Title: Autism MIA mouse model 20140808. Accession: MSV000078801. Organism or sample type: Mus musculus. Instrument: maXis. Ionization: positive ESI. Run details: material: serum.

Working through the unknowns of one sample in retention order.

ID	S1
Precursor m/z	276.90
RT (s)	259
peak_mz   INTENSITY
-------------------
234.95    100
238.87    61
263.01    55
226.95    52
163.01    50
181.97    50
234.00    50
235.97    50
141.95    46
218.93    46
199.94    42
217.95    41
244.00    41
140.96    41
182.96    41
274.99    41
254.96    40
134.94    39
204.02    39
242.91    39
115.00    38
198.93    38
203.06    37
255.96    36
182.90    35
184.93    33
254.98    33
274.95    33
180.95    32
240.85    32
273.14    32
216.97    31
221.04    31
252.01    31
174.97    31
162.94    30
Reads as inorganic or metal-containing ion.

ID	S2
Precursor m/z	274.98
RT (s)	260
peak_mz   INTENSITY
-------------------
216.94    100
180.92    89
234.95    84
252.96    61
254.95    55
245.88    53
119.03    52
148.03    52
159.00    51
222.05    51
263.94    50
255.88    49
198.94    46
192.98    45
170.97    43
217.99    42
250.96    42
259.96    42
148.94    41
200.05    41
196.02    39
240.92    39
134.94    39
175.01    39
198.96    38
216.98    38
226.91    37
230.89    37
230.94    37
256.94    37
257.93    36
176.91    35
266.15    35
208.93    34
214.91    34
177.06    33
Reads as inorganic or metal-containing ion.

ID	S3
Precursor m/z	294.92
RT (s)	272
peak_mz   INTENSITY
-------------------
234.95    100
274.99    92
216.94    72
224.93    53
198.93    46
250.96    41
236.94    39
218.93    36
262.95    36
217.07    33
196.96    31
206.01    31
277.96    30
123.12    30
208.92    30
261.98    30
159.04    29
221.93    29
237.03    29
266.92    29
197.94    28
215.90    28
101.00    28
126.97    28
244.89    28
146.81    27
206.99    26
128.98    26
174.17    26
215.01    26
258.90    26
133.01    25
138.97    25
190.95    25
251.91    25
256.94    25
Reads as inorganic or metal-containing ion.
